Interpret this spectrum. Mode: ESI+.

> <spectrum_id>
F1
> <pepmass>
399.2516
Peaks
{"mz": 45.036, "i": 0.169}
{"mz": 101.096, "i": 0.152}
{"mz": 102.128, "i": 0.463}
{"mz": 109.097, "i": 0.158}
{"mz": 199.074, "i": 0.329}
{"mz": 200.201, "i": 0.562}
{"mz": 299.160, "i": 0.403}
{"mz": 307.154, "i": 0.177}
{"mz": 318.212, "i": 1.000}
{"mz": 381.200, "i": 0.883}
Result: Composition C18H40O7P+; not identified further. Some main peaks are unassigned, so the spectrum may be mixed. Retention 7.1 min.

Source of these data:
Source given for the study: unidentified soil organisms
Instrument: TripleTOF 5600
Sample: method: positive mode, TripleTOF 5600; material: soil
Study: Nitrogen deposition soil samples
Keywords: untargeted soil metabolomics
